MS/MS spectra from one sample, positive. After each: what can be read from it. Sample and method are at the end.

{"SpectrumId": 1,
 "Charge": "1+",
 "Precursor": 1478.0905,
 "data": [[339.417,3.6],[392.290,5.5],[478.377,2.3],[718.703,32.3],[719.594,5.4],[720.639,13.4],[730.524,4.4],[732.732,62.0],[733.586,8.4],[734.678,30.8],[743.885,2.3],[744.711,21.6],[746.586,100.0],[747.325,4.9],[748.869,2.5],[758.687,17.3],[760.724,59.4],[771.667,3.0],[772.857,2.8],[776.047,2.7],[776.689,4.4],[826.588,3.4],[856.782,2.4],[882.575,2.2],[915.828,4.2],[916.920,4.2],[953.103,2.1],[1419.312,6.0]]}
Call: Best ion formula, uncertain: C82H156N2NaO14P2+. This ion alone may not settle the call. Much of the strong signal is not assigned to this ion. tR 3464 s.

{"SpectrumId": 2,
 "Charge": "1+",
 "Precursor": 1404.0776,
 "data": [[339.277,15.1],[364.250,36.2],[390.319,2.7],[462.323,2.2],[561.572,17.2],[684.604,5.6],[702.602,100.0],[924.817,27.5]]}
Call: Ion formula C78H153N2O14P2+; adduct and structure open. This ion alone may not settle the call. Much of the strong signal is not assigned to this ion. tR 3465 s.

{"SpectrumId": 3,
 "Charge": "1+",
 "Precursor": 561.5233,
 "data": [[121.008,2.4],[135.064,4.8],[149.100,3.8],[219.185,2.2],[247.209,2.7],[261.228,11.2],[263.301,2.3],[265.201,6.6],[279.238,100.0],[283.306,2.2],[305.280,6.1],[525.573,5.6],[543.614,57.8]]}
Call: Best ion formula, uncertain: C37H69O3+. This scan alone may not settle the call. Much of the strong signal is not assigned to this ion. tR 3466 s.

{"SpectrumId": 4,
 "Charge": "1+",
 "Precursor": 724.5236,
 "data": [[93.070,12.7,"C7H9+"],[95.085,25.9,"C7H11+"],[97.065,14.1,"C6H9O+"],[97.101,11.0,"C7H13+"],[107.085,10.4,"C8H11+"],[109.101,16.7,"C8H13+"],[111.117,5.7,"C8H15+"],[120.966,100.0],[121.101,21.1,"C9H13+"],[123.117,6.6,"C9H15+"],[125.000,3.9],[135.117,17.0,"C10H15+"],[145.998,11.7,"C2H6NNaO3P+"],[149.132,7.1,"C11H17+"],[164.008,66.0,"C2H8NNaO4P+"],[176.992,14.2,"C3H7NaO5P+"],[184.073,55.8],[185.077,24.4],[186.078,21.8],[187.081,3.7],[266.284,7.2,"C18H36N+"],[279.268,49.6,"C19H35O+"],[417.237,10.7,"C19H39NaO6P+"],[441.238,23.3,"C21H39NaO6P+"],[561.523,5.3],[583.506,4.5,"C37H68NaO3+"],[601.518,5.4],[681.482,8.1,"C37H71NaO7P+ (loss of C2H5N)"]]}
Call: Ion formula C39H76NNaO7P+; adduct and structure open. (p = 0.95). tR 3469 s.

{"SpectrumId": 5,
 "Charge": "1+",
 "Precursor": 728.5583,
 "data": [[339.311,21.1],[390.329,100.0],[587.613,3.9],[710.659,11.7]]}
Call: Probably PE 36:1, C41H80NO8P, as [M+H-H2O]+. (p = 0.81). tR 3473 s.

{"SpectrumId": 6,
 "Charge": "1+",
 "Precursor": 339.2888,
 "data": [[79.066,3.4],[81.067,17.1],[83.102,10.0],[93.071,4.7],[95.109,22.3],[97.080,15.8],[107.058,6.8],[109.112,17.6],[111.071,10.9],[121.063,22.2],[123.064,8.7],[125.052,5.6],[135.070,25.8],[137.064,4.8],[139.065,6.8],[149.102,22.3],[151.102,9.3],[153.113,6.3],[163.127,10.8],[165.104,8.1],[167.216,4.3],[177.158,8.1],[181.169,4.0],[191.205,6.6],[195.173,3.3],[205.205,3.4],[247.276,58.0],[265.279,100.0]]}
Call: Ion formula C21H39O3+; adduct and structure open. This scan alone may not settle the call. Much of the strong signal is not assigned to this ion. tR 3478 s.

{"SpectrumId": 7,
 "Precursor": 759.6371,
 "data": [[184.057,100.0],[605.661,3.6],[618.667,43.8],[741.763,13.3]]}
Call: Best ion formula, uncertain: C43H88N2O6P+. This scan alone may not settle the call. Much of the strong signal is not assigned to this ion. tR 3483 s.

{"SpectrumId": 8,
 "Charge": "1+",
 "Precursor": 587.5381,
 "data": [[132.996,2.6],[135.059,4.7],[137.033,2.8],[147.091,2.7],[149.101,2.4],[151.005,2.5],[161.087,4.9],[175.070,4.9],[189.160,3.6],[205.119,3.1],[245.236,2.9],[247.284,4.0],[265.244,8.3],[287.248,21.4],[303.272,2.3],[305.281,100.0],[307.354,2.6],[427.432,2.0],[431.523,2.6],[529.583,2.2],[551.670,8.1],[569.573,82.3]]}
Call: Best ion formula, uncertain: C39H71O3+. This scan alone may not settle the call. Much of the strong signal is not assigned to this ion. tR 3486 s.

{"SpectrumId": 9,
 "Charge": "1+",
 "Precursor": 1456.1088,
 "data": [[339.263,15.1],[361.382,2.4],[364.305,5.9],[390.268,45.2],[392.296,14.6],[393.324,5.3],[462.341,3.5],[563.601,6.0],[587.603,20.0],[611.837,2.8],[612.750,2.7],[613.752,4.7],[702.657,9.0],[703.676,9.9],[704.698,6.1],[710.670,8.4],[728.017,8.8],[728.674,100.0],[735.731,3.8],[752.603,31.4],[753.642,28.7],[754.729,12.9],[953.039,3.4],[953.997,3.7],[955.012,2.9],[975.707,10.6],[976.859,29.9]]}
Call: Best ion formula, uncertain: C82H157N2O14P2+. This ion alone may not settle the call. Much of the strong signal is not assigned to this ion. tR 3486 s.

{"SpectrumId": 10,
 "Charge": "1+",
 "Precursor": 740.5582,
 "data": [[266.264,3.2],[363.326,34.2,"C24H43O2+"],[364.269,98.6],[377.365,41.6],[378.306,100.0],[390.356,2.3],[599.596,6.3],[681.544,19.0,"C40H76NO5P+•"],[722.624,25.7]]}
Call: A weak lead: PC O-34:4, C42H78NO7P, [M+H]+. (p = 0.58). tR 3488 s.

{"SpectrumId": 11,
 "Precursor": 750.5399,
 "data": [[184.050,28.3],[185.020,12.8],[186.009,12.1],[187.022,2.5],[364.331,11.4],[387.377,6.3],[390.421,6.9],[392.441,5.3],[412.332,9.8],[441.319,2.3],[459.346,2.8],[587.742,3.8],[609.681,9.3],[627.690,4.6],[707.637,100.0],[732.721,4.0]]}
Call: Ion formula C41H78NNaO7P+; adduct and structure open. This scan alone may not settle the call. Much of the strong signal is not assigned to this ion. tR 3493 s.

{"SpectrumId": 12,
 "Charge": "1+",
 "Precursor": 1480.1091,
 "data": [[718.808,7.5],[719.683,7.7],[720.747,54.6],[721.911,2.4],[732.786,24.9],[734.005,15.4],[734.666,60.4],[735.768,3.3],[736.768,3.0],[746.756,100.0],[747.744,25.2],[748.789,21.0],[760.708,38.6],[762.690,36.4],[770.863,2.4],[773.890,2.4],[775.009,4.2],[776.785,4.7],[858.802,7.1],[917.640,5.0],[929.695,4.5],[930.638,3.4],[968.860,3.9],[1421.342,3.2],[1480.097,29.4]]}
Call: Best ion formula, uncertain: C84H157N2O14P2+. This ion alone may not settle the call. Much of the strong signal is not assigned to this ion. tR 3497 s.

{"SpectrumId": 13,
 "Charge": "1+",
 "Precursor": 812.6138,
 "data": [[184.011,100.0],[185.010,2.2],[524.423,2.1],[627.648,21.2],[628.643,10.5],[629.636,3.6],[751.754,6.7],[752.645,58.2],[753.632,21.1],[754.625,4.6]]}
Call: Ion formula C46H87NO8P+; adduct and structure open. This scan alone may not settle the call. Much of the strong signal is not assigned to this ion. tR 3504 s.

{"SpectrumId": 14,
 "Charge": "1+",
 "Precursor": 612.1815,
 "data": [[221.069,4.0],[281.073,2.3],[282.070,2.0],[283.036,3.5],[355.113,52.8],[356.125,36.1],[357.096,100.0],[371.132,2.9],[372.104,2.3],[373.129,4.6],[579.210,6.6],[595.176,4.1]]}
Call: Reads as siloxane background ion. This scan alone may not settle the call. (p = 0.93). tR 3519 s.

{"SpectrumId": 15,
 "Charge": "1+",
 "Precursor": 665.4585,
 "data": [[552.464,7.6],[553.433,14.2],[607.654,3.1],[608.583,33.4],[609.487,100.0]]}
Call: Best ion formula, uncertain: C42H64O4P+. What was isolated is the M+2 isotope of that ion. tR 3522 s.

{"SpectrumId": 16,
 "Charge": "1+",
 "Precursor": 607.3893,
 "data": [[383.141,2.6],[439.203,24.6,"C26H32O4P+"],[495.266,100.0,"C30H40O4P+"],[551.329,28.3,"C34H48O4P+ (loss of C4H8)"],[607.391,2.2,"C38H56O4P+ (precursor)"]]}
Call: C38H56O4P+; most likely C38H55O4P as [M+H]+. No structure assigned. Class: Organic phosphoric acids and derivatives. (p = 0.88). tR 3522 s.
Candidates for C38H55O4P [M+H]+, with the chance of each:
  CC(C)(C)c1ccc(OP(=O)(Oc2ccc(C(C)(C)C)cc2C(C)(C)C)Oc2ccc(C(C)(C)C)cc2C(C)(C)C)cc1 (in silico) 16%
  (2-tert-butylphenyl) bis(2,4-ditert-butylphenyl) phosphate, CC(C)(C)c1ccc(OP(=O)(Oc2ccccc2C(C)(C)C)Oc2ccc(C(C)(C)C)cc2C(C)(C)C)c(C(C)(C)C)c1 4%
  something else 80%

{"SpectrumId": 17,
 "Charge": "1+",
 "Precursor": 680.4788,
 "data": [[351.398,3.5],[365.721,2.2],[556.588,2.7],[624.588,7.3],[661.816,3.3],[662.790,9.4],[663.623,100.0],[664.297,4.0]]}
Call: Best ion formula, uncertain: C42H67NO4P+. This ion alone may not settle the call. Much of the strong signal is not assigned to this ion. tR 3523 s.

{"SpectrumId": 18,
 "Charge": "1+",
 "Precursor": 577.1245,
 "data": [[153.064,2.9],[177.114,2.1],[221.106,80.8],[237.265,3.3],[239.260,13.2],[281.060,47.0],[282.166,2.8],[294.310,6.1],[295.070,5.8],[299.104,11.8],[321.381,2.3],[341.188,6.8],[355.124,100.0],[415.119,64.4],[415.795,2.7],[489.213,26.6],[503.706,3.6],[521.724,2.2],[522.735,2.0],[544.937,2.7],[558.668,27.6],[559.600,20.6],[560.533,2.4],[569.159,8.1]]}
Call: Reads as siloxane background ion. This scan alone may not settle the call. (p = 0.93). tR 3523 s.

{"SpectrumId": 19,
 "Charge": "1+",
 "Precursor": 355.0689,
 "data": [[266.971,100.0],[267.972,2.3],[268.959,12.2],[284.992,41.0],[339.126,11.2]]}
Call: Reads as inorganic or metal-containing ion. (p = 0.65). tR 3524 s.

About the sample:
Organism or sample type: Homo sapiens
Mass spectrometer: LTQ Orbitrap Velos
Study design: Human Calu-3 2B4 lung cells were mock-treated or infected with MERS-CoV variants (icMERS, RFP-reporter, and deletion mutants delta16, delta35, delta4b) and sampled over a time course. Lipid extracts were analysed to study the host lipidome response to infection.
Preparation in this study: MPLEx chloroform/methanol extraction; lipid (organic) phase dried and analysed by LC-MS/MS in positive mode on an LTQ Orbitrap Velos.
Material: Calu-3 2B4 cells
Treatment: mock infection
Time: 0 hours
Method: lipidomics, positive mode
Data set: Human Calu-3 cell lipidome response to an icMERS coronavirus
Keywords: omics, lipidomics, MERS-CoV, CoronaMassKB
